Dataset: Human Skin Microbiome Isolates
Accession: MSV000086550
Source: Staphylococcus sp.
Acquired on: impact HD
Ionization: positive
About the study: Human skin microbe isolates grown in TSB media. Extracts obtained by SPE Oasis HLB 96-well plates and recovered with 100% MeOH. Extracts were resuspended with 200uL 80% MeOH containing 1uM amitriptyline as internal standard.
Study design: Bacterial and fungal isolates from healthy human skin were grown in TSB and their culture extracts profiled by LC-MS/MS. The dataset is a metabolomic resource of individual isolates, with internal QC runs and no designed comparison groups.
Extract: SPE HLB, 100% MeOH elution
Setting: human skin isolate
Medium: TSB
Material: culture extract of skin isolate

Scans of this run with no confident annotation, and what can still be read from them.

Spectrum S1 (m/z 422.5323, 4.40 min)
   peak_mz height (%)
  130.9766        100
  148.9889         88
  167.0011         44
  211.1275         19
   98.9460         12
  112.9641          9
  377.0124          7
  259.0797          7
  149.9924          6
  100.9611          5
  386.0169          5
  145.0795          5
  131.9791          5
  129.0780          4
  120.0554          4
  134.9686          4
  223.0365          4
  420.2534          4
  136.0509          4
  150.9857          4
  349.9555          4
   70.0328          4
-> Likely inorganic or metal-containing ion.

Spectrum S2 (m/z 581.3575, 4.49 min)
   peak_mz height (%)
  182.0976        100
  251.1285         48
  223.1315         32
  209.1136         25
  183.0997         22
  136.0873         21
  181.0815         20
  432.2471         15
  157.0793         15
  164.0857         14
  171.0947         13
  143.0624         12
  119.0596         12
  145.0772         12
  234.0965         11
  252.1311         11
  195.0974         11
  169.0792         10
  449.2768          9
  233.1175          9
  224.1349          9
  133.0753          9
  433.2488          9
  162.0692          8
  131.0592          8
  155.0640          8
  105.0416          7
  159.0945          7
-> Low-mass fragments fit 136.0873 C7H10N3+.

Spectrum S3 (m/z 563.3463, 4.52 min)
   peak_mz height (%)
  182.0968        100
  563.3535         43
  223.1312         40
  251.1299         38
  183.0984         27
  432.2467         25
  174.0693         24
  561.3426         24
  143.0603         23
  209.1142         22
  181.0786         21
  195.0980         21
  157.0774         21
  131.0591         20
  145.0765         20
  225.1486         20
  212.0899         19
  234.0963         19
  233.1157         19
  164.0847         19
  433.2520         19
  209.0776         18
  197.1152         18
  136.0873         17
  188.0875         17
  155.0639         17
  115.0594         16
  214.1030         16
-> Low-mass fragments fit 145.0765 C9H9N2+, 143.0603 C9H7N2+, 136.0873 C7H10N3+.

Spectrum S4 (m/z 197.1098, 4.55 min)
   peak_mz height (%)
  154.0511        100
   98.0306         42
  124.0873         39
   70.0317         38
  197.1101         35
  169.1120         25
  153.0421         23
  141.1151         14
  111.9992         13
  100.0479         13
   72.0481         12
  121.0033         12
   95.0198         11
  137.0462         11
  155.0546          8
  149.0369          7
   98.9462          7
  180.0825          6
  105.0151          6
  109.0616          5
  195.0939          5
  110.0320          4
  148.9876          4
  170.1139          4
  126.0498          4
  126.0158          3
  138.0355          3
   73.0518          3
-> No confident match or formula.

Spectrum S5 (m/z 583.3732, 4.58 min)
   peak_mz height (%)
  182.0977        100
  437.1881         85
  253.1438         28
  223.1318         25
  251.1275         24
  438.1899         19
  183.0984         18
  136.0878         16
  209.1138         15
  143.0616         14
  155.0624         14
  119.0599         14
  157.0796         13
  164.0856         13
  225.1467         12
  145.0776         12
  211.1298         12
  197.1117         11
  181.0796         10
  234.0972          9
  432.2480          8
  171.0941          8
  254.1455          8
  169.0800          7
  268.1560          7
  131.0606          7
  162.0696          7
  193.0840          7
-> Low-mass fragments fit 131.0606 C8H7N2+, 119.0599 C7H7N2+.

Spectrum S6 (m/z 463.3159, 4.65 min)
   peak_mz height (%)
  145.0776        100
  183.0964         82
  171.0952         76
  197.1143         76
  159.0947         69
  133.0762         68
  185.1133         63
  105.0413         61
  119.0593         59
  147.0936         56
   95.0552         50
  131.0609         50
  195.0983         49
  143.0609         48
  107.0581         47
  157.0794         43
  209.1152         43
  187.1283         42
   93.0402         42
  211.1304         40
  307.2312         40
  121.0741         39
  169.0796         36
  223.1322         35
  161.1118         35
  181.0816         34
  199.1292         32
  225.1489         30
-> Low-mass fragments fit 143.0609 C9H7N2+, 133.0762 C8H9N2+.

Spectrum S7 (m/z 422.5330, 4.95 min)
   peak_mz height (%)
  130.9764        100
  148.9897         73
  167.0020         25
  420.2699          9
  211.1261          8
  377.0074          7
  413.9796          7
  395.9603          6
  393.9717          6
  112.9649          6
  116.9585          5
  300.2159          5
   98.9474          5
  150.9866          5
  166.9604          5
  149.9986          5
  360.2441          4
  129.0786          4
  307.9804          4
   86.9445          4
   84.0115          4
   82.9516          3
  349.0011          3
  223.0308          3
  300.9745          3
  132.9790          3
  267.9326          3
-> Likely inorganic or metal-containing ion.

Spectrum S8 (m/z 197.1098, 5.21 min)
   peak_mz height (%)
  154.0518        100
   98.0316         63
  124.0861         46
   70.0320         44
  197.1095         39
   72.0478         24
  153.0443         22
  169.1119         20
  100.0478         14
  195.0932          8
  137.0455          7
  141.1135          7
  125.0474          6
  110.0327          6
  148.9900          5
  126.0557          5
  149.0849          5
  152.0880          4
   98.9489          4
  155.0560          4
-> Not annotated.

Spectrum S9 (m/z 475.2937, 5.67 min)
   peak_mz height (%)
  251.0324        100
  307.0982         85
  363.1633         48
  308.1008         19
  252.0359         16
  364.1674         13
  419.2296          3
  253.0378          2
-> Tentative composition C26H35N8O+. This ion alone may not settle the call. Some main peaks are unassigned, so the spectrum may be mixed.

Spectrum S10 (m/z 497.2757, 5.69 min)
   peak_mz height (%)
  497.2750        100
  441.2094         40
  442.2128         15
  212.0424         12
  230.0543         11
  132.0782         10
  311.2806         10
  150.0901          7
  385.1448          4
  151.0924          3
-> Tentative composition C26H34N8NaO+. This scan alone may not settle the call.

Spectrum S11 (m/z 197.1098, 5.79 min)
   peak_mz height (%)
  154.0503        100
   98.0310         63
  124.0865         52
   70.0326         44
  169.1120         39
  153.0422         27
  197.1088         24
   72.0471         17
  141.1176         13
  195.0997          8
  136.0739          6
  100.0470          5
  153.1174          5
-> Not annotated.

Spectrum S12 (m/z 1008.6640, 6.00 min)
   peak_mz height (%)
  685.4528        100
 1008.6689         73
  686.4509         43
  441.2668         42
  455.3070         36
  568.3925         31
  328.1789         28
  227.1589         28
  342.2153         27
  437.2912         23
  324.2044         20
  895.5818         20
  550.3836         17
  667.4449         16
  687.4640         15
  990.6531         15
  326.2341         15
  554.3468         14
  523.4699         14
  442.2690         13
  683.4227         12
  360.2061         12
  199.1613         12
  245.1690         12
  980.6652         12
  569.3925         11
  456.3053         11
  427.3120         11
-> Neutral losses: H2O to 990.6531, CO to 980.6652. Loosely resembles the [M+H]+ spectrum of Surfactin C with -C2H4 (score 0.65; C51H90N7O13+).

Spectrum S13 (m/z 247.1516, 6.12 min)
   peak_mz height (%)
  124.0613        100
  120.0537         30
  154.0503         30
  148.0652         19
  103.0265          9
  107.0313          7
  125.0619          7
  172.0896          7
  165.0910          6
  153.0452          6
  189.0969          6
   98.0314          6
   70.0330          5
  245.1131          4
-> Not annotated.

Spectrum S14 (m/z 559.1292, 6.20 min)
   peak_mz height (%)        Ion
  559.1287        100 C26H25ClN6NaO3S+ (precursor)
  227.0236         16
  223.0498         14
  286.9966         14
  357.0610         13
  225.0278         13
  301.0499         13
  225.0469         12
  299.0519         10 C20H11OS+
  300.0468          9
  226.0304          9
  285.9959          9
  207.0172          7
  224.0446          7
  373.0883          7
  284.9976          7
  268.9797          6
  283.0356          5
-> Tentative composition C26H25ClN6NaO3S+. This scan alone may not settle the call.
Ranked candidates for C26H25ClN6O3S [M+Na]+: N#CCCN(C1CCCC1)S(=O)(=O)c1ccc(Nc2ncc3c(n2)-c2ccc(Cl)cc2NC(=O)C3)cc1: 8%; [C-]#[N+]CCN(C1CCCC1)S(=O)(=O)c1ccc(Nc2ncc3c(n2)-c2ccc(Cl)cc2NC(=O)C3)cc1: 3%; none of these: 89%

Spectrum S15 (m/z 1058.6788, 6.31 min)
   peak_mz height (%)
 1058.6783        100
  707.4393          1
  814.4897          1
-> Tentative composition C53H93N7NaO13+. This scan alone may not settle the call.
Ranked candidates for C53H93N7O13 [M+Na]+: Surfactin C, CC(C)CCCCCCCCCC1CC(O)=NC(CCC(=O)O)C(O)=NC(CC(C)C)C(O)=NC(CC(C)C)C(O)=NC(C(C)C)C(O)=NC(CC(=O)O)C(O)=NC(CC(C)C)C(O)=NC(CC(C)C)C(=O)O1: 11%; none of these: 89%

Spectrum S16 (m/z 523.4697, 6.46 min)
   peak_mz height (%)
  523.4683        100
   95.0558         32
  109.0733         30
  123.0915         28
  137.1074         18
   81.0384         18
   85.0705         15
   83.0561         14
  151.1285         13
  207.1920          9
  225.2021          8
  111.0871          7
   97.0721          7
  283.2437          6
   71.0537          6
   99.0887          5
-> Low-mass fragments fit 137.1074 C8H13N2+, 123.0915 C7H11N2+.

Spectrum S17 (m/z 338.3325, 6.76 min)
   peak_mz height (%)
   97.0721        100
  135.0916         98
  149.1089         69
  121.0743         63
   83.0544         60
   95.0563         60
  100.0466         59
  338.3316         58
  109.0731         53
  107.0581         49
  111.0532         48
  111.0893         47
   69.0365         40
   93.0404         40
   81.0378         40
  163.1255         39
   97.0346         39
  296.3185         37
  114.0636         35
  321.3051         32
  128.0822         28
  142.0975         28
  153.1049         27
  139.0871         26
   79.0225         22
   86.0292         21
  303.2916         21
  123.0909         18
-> Neutral losses: NH3 to 321.3051. Low-mass fragments fit 135.0916 C8H11N2+, 128.0822 C5H10N3O+.

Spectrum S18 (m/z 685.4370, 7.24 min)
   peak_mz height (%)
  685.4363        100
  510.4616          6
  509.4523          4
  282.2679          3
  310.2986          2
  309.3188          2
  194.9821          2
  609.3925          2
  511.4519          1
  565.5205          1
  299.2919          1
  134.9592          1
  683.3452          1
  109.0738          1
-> Tentative composition C37H67O7P2+. This scan alone may not settle the call.

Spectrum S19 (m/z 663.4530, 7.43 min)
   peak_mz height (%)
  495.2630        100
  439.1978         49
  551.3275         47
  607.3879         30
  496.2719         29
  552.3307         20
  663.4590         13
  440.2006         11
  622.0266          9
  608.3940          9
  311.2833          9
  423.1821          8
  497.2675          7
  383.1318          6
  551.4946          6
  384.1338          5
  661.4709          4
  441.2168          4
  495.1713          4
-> Composition C42H64O4P+; not identified further. This scan alone may not settle the call.
